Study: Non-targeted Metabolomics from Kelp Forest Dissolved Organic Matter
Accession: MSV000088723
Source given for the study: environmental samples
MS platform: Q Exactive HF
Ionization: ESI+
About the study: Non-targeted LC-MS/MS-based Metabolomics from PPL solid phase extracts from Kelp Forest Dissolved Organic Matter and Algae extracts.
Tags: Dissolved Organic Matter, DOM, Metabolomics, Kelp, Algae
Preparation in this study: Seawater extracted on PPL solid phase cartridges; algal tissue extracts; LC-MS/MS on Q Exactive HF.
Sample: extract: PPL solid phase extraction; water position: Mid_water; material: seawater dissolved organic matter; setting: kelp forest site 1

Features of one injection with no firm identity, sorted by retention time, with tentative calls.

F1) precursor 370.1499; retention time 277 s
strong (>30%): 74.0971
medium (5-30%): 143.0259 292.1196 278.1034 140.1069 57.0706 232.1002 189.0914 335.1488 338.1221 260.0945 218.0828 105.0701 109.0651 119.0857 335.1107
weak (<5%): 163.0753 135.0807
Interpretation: Ion formula probably C17H24NO8+. This scan alone may not settle the call. Estimated probability 0.88.
Peak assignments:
- 278.1034: C14H16NO5+ (loss of C3H8O3)
- 189.0914: C12H13O2+
- 163.0753: C10H11O2+
- 140.1069: C8H14NO+
- 135.0807: C9H11O+
- 119.0857: C9H11+
- 109.0651: C7H9O+
- 105.0701: C8H9+
- 74.0971: C4H12N+
- 57.0706: C4H9+

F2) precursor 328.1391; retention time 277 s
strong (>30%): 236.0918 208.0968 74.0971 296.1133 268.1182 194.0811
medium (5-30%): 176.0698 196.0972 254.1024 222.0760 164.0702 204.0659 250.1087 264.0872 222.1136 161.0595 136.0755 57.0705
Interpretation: Likely formula C15H21NO7 ([M+H]+, ion C15H22NO7+). Estimated probability 0.90.
Peak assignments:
- 296.1133: C14H18NO6+ (loss of CH4O)
- 268.1182: C13H18NO5+ (loss of C2H4O2)
- 264.0872: C13H14NO5+ (loss of C2H8O2)
- 254.1024: C12H16NO5+ (loss of C3H6O2)
- 250.1087: C13H16NO4+ (loss of C2H6O3)
- 236.0918: C12H14NO4+ (loss of C3H8O3)
- 222.1136: C12H16NO3+
- 222.0760: C11H12NO4+
- 208.0968: C11H14NO3+
- 196.0972: C10H14NO3+
- 194.0811: C10H12NO3+
- 164.0702: C9H10NO2+
- 161.0595: C10H9O2+
- 136.0755: C8H10NO+
- 74.0971: C4H12N+
- 57.0705: C4H9+

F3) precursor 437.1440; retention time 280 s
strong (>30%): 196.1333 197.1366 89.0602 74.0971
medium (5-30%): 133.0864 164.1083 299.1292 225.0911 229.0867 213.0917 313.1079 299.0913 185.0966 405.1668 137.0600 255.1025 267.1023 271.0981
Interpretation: Fragments with one fitting formula: 137.0600 C8H9O2+, 133.0864 C6H13O3+, 89.0602 C4H9O2+.

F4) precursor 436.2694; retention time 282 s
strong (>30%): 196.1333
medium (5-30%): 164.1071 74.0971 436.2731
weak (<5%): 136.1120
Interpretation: Tentative formulas, best first: C24H38NO6+ (53% of fragment height). Assuming C24H38NO6+: assigned ions: 196.1333 C11H18NO2+, 164.1071 C10H14NO+.

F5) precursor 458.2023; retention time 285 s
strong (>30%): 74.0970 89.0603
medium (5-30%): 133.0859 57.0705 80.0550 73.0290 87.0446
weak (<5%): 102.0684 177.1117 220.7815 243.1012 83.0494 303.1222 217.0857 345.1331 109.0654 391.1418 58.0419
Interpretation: Fragments with one fitting formula: 133.0859 C6H13O3+, 89.0603 C4H9O2+, 87.0446 C4H7O2+, 73.0290 C3H5O2+.

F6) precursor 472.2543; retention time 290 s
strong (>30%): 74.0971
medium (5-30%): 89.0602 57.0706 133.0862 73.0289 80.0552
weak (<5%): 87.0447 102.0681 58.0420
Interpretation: Fragments with one fitting formula: 133.0862 C6H13O3+, 89.0602 C4H9O2+, 73.0289 C3H5O2+.

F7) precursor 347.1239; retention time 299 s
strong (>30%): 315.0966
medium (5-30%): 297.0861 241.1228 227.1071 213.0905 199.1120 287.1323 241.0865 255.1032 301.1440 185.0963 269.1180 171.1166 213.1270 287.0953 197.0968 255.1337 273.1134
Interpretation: Unknown.

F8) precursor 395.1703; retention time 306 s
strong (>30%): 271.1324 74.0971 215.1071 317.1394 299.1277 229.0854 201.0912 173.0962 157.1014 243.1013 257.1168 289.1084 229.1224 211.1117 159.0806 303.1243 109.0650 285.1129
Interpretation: Ion formula probably C20H27O8+. Estimated probability 0.81.
Peak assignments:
- 317.1394: C18H21O5+ (loss of C2H6O3)
- 299.1277: C18H19O4+ (loss of C2H8O4)
- 289.1084: C16H17O5+
- 285.1129: C17H17O4+
- 271.1324: C17H19O3+
- 257.1168: C16H17O3+
- 243.1013: C15H15O3+
- 229.1224: C15H17O2+
- 229.0854: C14H13O3+
- 215.1071: C14H15O2+
- 211.1117: C15H15O+
- 201.0912: C13H13O2+
- 173.0962: C12H13O+
- 159.0806: C11H11O+
- 157.1014: C12H13+
- 109.0650: C7H9O+

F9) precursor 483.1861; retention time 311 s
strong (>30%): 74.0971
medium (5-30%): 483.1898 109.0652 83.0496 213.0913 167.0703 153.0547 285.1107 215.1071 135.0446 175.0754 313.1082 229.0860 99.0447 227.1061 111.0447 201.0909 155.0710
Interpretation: Fragments with one fitting formula: 155.0710 C8H11O3+, 153.0547 C8H9O3+, 111.0447 C6H7O2+, 109.0652 C7H9O+, 83.0496 C5H7O+.

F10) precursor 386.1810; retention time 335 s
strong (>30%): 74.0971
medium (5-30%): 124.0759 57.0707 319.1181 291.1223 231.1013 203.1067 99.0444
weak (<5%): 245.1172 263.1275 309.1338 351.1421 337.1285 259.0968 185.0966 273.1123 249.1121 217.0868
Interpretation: Ion formula probably C18H28NO8+. This scan alone may not settle the call. Estimated probability 0.77.
Peak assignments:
- 319.1181: C17H19O6+ (loss of CH9NO2)
- 309.1338: C16H21O6+ (loss of C2H7NO2)
- 291.1223: C16H19O5+ (loss of C2H9NO3)
- 263.1275: C15H19O4+
- 245.1172: C15H17O3+
- 203.1067: C13H15O2+
- 99.0444: C5H7O2+
- 57.0707: C4H9+

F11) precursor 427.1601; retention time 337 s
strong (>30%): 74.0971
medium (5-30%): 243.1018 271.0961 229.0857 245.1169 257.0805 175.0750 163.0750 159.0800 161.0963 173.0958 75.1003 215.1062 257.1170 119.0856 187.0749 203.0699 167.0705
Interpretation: Ion formula probably C20H27O10+. This scan alone may not settle the call. Estimated probability 0.78.
Peak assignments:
- 257.1170: C16H17O3+
- 245.1169: C15H17O3+
- 243.1018: C15H15O3+
- 229.0857: C14H13O3+
- 215.1062: C14H15O2+
- 203.0699: C12H11O3+
- 187.0749: C12H11O2+
- 175.0750: C11H11O2+
- 173.0958: C12H13O+
- 167.0705: C9H11O3+
- 163.0750: C10H11O2+
- 161.0963: C11H13O+
- 159.0800: C11H11O+
- 119.0856: C9H11+

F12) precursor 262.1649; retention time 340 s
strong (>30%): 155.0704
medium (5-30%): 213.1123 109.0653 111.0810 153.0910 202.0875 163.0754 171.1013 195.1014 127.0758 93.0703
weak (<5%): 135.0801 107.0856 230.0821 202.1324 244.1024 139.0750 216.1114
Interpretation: Likely formula C12H20O5 ([M+NH4]+, ion C12H24NO5+). Some main peaks are unassigned, so the spectrum may be mixed.

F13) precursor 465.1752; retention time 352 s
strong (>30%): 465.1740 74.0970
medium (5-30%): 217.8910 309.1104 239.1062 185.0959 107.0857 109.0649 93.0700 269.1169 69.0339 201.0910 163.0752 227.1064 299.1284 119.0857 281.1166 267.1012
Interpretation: Fragments with one fitting formula: 119.0857 C9H11+, 109.0649 C7H9O+, 107.0857 C8H11+, 93.0700 C7H9+, 74.0970 C4H12N+, 69.0339 C4H5O+.

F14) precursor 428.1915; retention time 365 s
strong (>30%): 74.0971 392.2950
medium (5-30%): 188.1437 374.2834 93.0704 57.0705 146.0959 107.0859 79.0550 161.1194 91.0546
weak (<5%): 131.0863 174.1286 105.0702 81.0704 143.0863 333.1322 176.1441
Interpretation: Fragments with one fitting formula: 107.0859 C8H11+, 93.0704 C7H9+, 91.0546 C7H7+.

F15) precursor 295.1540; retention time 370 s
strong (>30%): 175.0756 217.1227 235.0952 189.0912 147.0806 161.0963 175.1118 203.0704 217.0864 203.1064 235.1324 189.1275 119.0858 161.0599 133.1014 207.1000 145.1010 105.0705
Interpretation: Likely formula C16H22O5 ([M+H]+, ion C16H23O5+). Estimated probability 0.85.
Peak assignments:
- 235.1324: C14H19O3+ (loss of C2H4O2)
- 217.1227: C14H17O2+ (loss of C2H6O3)
- 217.0864: C13H13O3+ (loss of C3H10O2)
- 203.1064: C13H15O2+ (loss of C3H8O3)
- 189.1275: C13H17O+
- 189.0912: C12H13O2+
- 175.1118: C12H15O+
- 175.0756: C11H11O2+
- 161.0963: C11H13O+
- 161.0599: C10H9O2+
- 147.0806: C10H11O+
- 145.1010: C11H13+
- 133.1014: C10H13+
- 119.0858: C9H11+
- 105.0705: C8H9+

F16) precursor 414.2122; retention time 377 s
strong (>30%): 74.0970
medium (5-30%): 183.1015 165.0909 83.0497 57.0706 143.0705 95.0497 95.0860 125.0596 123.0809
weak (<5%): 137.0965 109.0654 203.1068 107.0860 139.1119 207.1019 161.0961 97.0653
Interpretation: Ion formula probably C20H32NO8+. Estimated probability 0.65.
Peak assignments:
- 207.1019: C12H15O3+
- 203.1068: C13H15O2+
- 183.1015: C10H15O3+
- 165.0909: C10H13O2+
- 161.0961: C11H13O+
- 143.0705: C7H11O3+
- 139.1119: C9H15O+
- 137.0965: C9H13O+
- 125.0596: C7H9O2+
- 123.0809: C8H11O+
- 109.0654: C7H9O+
- 107.0860: C8H11+
- 95.0860: C7H11+
- 95.0497: C6H7O+
- 83.0497: C5H7O+
- 74.0970: C4H12N+
- 57.0706: C4H9+

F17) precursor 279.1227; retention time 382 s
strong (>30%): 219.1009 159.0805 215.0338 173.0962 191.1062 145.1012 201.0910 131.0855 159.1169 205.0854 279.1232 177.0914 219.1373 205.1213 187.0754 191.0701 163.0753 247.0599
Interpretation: The ion is C15H19O5+. Estimated probability 1.00.
Peak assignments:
- 279.1232: C15H19O5+ precursor
- 205.0854: C12H13O3+ (loss of C3H6O2)
- 201.0910: C13H13O2+ (loss of C2H6O3)
- 191.1062: C12H15O2+ (loss of C3H4O3)
- 191.0701: C11H11O3+ (loss of C4H8O2)
- 187.0754: C12H11O2+ (loss of C3H8O3)
- 177.0914: C11H13O2+
- 173.0962: C12H13O+
- 163.0753: C10H11O2+
- 159.1169: C12H15+
- 159.0805: C11H11O+
- 145.1012: C11H13+
- 131.0855: C10H11+

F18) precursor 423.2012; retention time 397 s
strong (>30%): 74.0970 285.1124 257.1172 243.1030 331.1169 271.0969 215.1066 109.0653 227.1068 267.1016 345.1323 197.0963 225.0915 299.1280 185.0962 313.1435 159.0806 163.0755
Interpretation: Ion formula probably C22H31O8+. Estimated probability 0.63.
Peak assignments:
- 313.1435: C19H21O4+
- 257.1172: C16H17O3+
- 243.1030: C15H15O3+
- 227.1068: C15H15O2+
- 225.0915: C15H13O2+
- 215.1066: C14H15O2+
- 197.0963: C14H13O+
- 185.0962: C13H13O+
- 163.0755: C10H11O2+
- 159.0806: C11H11O+
- 109.0653: C7H9O+

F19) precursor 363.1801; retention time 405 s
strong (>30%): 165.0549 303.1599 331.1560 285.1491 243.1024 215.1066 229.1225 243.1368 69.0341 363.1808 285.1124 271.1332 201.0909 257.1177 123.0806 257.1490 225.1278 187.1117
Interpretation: Likely formula C20H26O6 ([M+H]+, ion C20H27O6+). Estimated probability 0.83.
Possible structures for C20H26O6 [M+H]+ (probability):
- Scabrolide C, C=C(C)C1CC(=O)CC2OC(C)(CC2=O)CC2C=C(C(=O)O2)C(OC)C1, p=26%
- Norcembrene 5, C=C(C)C1CC=C(C(=O)OC)CC(=O)CC2(C)CC(=O)C(CC(=O)C1)O2, p=11%
- COC1(C(C)C)OC2CC3(C)OC(=CC3=O)C(C)=CC3OC(=O)C1(C)C32, p=5%
- not listed, p=58%
Peak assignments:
- 363.1808: C20H27O6+ precursor
- 303.1599: C18H23O4+ (loss of C2H4O2)
- 285.1491: C18H21O3+ (loss of C2H6O3)
- 285.1124: C17H17O4+ (loss of C3H10O2)
- 271.1332: C17H19O3+ (loss of C3H8O3)
- 257.1177: C16H17O3+
- 243.1024: C15H15O3+
- 229.1225: C15H17O2+
- 225.1278: C16H17O+
- 215.1066: C14H15O2+
- 201.0909: C13H13O2+
- 187.1117: C13H15O+
- 165.0549: C9H9O3+
- 123.0806: C8H11O+
- 69.0341: C4H5O+

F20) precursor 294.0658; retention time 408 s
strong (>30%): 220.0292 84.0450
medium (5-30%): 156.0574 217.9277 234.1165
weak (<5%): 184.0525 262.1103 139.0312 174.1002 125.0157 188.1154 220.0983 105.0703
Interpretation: Fragments with one fitting formula: 84.0450 C4H6NO+. Tentative formulas, best first: C11H18ClNO4P+ (60% of fragment height).

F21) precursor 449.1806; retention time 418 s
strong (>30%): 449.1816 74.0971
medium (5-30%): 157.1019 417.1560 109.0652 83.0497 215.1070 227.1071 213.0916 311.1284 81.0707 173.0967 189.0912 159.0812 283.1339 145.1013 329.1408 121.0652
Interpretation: Neutral losses: CH4O to 417.1560. Fragments with one fitting formula: 157.1019 C12H13+, 145.1013 C11H13+, 121.0652 C8H9O+, 109.0652 C7H9O+, 83.0497 C5H7O+.

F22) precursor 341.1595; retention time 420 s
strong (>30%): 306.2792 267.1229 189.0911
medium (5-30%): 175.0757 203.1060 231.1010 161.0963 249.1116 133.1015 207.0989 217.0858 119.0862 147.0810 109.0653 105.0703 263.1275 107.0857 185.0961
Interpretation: Likely formula C17H24O7 ([M+H]+, ion C17H25O7+). Estimated probability 0.89.
Peak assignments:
- 267.1229: C14H19O5+ (loss of C3H6O2)
- 263.1275: C15H19O4+ (loss of C2H6O3)
- 189.0911: C12H13O2+
- 185.0961: C13H13O+
- 175.0757: C11H11O2+
- 161.0963: C11H13O+
- 147.0810: C10H11O+
- 133.1015: C10H13+
- 119.0862: C9H11+
- 109.0653: C7H9O+
- 107.0857: C8H11+
- 105.0703: C8H9+

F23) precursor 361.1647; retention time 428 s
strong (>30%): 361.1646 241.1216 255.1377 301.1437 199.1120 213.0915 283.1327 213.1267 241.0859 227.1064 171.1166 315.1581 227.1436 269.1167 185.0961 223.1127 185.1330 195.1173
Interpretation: Likely formula C20H24O6 ([M+H]+, ion C20H25O6+). Estimated probability 0.94.
Peak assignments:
- 361.1646: C20H25O6+ precursor
- 301.1437: C18H21O4+ (loss of C2H4O2)
- 283.1327: C18H19O3+ (loss of C2H6O3)
- 255.1377: C17H19O2+
- 241.0859: C15H13O3+
- 227.1436: C16H19O+
- 227.1064: C15H15O2+
- 223.1127: C16H15O+
- 213.0915: C14H13O2+
- 199.1120: C14H15O+
- 195.1173: C15H15+
- 185.1330: C14H17+
- 185.0961: C13H13O+
- 171.1166: C13H15+

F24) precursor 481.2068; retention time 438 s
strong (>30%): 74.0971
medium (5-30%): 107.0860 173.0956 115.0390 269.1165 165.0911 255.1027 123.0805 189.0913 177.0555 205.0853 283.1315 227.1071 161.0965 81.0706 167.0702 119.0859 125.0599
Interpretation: Fragments with one fitting formula: 125.0599 C7H9O2+, 123.0805 C8H11O+, 119.0859 C9H11+, 115.0390 C5H7O3+, 107.0860 C8H11+.

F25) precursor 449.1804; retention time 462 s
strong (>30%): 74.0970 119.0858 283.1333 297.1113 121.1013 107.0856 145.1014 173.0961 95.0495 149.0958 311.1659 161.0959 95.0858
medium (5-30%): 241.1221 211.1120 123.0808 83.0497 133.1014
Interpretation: Fragments with one fitting formula: 161.0959 C11H13O+, 145.1014 C11H13+, 133.1014 C10H13+, 123.0808 C8H11O+, 121.1013 C9H13+, 119.0858 C9H11+, 107.0856 C8H11+, 95.0858 C7H11+, 95.0495 C6H7O+, 83.0497 C5H7O+, 74.0970 C4H12N+.
